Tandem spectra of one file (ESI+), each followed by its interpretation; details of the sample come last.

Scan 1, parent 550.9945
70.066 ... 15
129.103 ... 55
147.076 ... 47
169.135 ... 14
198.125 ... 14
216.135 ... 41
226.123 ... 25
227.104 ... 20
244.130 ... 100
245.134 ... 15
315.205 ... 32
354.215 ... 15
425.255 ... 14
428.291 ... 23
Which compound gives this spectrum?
Small ions: 129.103 C6H13N2O+, 70.066 C4H8N+. Possible markers: 70.066 (proline immonium). No confident formula. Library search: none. Eluted at 3.7 min.

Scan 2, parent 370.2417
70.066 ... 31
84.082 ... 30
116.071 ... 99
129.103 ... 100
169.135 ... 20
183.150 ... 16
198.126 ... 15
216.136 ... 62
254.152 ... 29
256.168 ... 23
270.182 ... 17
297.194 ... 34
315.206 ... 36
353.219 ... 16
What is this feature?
Small ions: 129.103 C6H13N2O+, 116.071 C5H10NO2+. No confident formula. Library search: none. Eluted at 3.7 min.

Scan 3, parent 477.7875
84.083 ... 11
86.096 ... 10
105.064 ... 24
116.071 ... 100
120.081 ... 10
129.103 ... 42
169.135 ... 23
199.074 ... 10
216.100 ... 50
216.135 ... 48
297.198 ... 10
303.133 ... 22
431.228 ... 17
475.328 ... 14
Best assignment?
Small ions: 129.103 C6H13N2O+, 120.081 C8H10N+, 116.071 C5H10NO2+, 86.096 C5H12N+. No confident formula. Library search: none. Eluted at 3.7 min.

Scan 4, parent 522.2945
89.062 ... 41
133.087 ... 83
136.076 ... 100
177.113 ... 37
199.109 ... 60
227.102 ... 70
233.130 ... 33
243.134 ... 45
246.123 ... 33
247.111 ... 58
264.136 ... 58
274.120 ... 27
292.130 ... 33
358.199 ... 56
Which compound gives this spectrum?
No confident formula. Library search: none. Eluted at 3.7 min.

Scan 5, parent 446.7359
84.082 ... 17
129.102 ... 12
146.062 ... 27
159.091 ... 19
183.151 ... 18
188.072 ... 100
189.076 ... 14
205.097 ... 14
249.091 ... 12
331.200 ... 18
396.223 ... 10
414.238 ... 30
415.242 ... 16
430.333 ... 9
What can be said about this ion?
Small ions: 159.091 C10H11N2+, 84.082 C5H10N+. Possible markers: 159.091 (tryptophan immonium), 84.082 (lysine or pipecolate immonium). No confident formula. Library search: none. Eluted at 3.7 min.

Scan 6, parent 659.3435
171.114 ... 4
217.135 ... 19 = C13H17N2O+
245.115 ... 100 = C11H13N6O+
246.118 ... 12
268.166 ... 12 = C13H22N3O3+
387.242 ... 4
392.185 ... 8 = C24H26NO4+
489.237 ... 19
544.282 ... 9
657.369 ... 4
659.347 ... 4 = precursor
Identity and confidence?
[M+H]+ of C32H46N6O9; probably CC(NC(=O)C(N)C(C)C)C(=O)N1CCCC1C(=O)NC(Cc1ccccc1)C(=O)N1CCCC1C(=O)NC(CCC(=O)O)C(=O)O or a near isomer. Likely class: Carboxylic acids and derivatives. Confidence 0.79. Eluted at 3.7 min.
Candidates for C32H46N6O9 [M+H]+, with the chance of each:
CC(NC(=O)C(N)C(C)C)C(=O)N1CCCC1C(=O)NC(Cc1ccccc1)C(=O)N1CCCC1C(=O)NC(CCC(=O)O)C(=O)O 79%
not listed 21%

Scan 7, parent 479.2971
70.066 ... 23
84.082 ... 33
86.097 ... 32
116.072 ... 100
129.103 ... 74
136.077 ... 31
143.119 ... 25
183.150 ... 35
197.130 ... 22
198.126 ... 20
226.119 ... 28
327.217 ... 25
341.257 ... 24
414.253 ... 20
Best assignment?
Small ions: 86.097 C5H12N+, 70.066 C4H8N+. Possible markers: 86.097 (leucine or isoleucine immonium), 70.066 (proline immonium). No confident formula. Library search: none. Eluted at 3.8 min.

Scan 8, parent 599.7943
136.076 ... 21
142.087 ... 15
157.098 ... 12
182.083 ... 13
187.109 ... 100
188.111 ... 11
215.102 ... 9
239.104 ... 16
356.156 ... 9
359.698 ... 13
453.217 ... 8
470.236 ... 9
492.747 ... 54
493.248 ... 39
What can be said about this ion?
Small ions: 136.076 C8H10NO+. Possible markers: 136.076 (tyrosine immonium). No confident formula. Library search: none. Eluted at 3.8 min.

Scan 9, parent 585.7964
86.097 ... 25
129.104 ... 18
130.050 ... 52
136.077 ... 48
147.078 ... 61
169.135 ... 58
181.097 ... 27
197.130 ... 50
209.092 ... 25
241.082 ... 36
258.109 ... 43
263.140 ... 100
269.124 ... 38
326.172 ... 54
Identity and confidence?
Small ions: 130.050 C5H8NO3+, 86.097 C5H12N+. Possible markers: 86.097 (leucine or isoleucine immonium). No confident formula. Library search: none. Eluted at 3.8 min.

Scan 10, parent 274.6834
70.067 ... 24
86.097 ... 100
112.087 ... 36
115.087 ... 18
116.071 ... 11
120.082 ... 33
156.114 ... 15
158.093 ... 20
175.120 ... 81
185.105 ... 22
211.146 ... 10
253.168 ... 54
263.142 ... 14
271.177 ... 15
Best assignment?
No confident formula. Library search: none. Eluted at 3.8 min.

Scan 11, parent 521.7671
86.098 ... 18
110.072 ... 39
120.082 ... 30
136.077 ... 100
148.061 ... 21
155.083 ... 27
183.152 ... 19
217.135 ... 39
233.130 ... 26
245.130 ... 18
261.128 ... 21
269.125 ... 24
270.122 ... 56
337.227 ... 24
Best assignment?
No confident formula. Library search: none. Eluted at 3.8 min.

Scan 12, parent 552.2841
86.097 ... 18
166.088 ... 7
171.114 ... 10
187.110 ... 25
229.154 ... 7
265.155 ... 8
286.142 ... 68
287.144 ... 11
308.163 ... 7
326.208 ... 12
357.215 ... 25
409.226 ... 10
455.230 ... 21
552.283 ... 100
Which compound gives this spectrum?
Small ions: 86.097 C5H12N+. Possible markers: 86.097 (leucine or isoleucine immonium). No confident formula. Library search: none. Eluted at 3.9 min.

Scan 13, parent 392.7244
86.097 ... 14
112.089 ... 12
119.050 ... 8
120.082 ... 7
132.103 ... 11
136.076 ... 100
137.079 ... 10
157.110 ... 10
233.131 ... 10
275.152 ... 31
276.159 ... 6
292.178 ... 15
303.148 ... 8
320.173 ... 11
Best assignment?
Small ions: 136.076 C8H10NO+, 86.097 C5H12N+. Possible markers: 136.076 (tyrosine immonium). No confident formula. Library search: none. Eluted at 3.9 min.

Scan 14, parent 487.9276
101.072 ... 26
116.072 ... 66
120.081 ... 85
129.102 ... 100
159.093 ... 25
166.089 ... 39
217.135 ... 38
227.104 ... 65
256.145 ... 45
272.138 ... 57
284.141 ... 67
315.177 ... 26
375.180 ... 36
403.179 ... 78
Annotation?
Small ions: 120.081 C8H10N+, 101.072 C4H9N2O+. Possible markers: 120.081 (phenylalanine immonium). No confident formula. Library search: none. Eluted at 3.9 min.

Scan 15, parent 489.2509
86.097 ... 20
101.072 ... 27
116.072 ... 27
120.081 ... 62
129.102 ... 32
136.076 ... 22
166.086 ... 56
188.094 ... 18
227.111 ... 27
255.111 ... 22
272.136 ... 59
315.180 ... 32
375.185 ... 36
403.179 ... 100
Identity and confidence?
Small ions: 136.076 C8H10NO+, 120.081 C8H10N+, 101.072 C4H9N2O+, 86.097 C5H12N+. Possible markers: 136.076 (tyrosine immonium), 120.081 (phenylalanine immonium), 86.097 (leucine or isoleucine immonium). No confident formula. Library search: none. Eluted at 3.9 min.

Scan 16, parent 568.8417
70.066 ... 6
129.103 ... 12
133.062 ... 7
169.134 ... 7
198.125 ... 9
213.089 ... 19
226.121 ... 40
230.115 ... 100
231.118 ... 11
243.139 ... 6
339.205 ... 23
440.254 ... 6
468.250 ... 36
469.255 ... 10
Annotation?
Small ions: 169.134 C9H17N2O+, 129.103 C6H13N2O+. No confident formula. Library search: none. Eluted at 3.9 min.

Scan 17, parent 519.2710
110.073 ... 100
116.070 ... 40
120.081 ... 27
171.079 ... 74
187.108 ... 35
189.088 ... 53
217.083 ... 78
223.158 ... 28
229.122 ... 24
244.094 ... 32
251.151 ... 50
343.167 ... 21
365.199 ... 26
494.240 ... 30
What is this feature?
Small ions: 120.081 C8H10N+, 116.070 C5H10NO2+. Possible markers: 120.081 (phenylalanine immonium). No confident formula. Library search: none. Eluted at 3.9 min.

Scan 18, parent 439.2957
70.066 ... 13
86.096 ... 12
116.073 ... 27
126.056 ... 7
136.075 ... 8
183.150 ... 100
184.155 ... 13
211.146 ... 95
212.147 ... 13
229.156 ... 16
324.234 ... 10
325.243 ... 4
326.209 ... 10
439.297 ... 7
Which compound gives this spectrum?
Small ions: 86.096 C5H12N+, 70.066 C4H8N+. No confident formula. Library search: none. Eluted at 4.0 min.

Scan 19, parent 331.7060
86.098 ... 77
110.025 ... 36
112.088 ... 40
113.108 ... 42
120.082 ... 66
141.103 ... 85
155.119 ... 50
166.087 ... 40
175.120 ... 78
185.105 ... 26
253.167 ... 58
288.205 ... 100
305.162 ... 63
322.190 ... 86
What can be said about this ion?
Small ions: 113.108 C6H13N2+. No confident formula. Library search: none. Eluted at 4.0 min.

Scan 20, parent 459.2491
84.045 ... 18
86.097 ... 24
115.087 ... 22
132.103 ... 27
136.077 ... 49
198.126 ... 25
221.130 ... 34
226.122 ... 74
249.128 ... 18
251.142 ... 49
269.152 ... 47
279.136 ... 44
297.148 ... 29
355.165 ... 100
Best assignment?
Small ions: 136.077 C8H10NO+, 132.103 C6H14NO2+, 115.087 C5H11N2O+, 86.097 C5H12N+, 84.045 C4H6NO+. Possible markers: 136.077 (tyrosine immonium), 86.097 (leucine or isoleucine immonium), 84.045 (glutamate or glutamine fragment). No confident formula. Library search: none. Eluted at 4.0 min.

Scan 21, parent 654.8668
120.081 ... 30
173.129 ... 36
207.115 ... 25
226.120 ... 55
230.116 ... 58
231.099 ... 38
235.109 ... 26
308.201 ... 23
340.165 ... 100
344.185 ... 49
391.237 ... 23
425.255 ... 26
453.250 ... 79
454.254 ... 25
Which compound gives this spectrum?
Small ions: 120.081 C8H10N+. Possible markers: 120.081 (phenylalanine immonium). No confident formula. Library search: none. Eluted at 4.0 min.

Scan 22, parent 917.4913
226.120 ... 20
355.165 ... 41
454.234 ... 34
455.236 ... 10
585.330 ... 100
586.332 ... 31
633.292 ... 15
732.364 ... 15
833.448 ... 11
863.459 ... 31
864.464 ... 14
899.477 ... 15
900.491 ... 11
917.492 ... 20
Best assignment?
Mass differences fit H2O to 899.477, 3 H2O to 863.459. No confident formula. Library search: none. Eluted at 4.0 min.

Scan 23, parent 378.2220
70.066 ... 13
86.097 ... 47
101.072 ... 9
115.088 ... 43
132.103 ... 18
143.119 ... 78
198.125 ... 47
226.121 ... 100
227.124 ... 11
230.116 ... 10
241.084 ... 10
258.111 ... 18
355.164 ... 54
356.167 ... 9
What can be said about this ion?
Small ions: 86.097 C5H12N+. Possible markers: 86.097 (leucine or isoleucine immonium). No confident formula. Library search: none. Eluted at 4.0 min.

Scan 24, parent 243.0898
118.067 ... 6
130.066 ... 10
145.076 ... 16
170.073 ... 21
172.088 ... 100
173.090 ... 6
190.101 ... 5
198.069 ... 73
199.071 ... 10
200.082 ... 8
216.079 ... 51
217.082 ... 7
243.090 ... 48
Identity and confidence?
Likely lumichrome, Cc1cc2nc3[nH]c(=O)[nH]c(=O)c3nc2cc1C (C12H10N4O2, [M+H]+). Eluted at 4.0 min.

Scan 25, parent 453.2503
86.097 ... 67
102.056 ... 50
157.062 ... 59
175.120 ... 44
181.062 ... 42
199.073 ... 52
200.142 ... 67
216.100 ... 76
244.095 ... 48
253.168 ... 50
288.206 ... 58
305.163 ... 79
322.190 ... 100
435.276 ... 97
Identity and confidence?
Small ions: 102.056 C4H8NO2+. No confident formula. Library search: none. Eluted at 4.0 min.

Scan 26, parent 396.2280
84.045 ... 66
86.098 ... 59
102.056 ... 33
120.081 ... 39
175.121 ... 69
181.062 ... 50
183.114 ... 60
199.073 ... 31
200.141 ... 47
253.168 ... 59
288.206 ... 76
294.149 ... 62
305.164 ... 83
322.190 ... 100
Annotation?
Mass differences fit C3H9NO2 to 305.164. Small ions: 120.081 C8H10N+, 102.056 C4H8NO2+, 84.045 C4H6NO+. Possible markers: 120.081 (phenylalanine immonium), 84.045 (glutamate or glutamine fragment). No confident formula. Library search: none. Eluted at 4.1 min.

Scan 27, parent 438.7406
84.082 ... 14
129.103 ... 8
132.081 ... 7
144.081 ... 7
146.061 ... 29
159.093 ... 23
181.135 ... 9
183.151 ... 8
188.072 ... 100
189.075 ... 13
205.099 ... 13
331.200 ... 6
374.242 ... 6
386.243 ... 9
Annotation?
Small ions: 144.081 C10H10N+, 132.081 C9H10N+, 129.103 C6H13N2O+, 84.082 C5H10N+. No confident formula. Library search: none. Eluted at 4.1 min.

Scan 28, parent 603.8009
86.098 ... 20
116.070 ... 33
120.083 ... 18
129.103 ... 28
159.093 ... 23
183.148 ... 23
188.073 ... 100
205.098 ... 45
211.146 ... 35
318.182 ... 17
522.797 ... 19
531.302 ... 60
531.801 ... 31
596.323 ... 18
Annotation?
Small ions: 129.103 C6H13N2O+, 116.070 C5H10NO2+. No confident formula. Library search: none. Eluted at 4.1 min.

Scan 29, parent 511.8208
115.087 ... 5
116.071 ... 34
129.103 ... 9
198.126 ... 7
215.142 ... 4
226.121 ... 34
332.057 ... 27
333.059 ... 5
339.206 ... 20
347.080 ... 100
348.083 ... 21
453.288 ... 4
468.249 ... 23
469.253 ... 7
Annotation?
Small ions: 129.103 C6H13N2O+, 116.071 C5H10NO2+. No confident formula. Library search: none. Eluted at 4.1 min.

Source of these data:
Source given for the study: food metagenome
Instrument: maXis
Preparation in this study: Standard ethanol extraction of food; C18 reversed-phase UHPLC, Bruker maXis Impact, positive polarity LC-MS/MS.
Run details: extract: ethanol; material: Mushrooms_stuffed; method: C18 RP-UHPLC, maXis Impact, positive LC-MS/MS
Study: GFOP - Food - Plate13 complex
Keywords: Global FoodOmics, GFOP, food, complex foods, metabolome, microbiome
Repository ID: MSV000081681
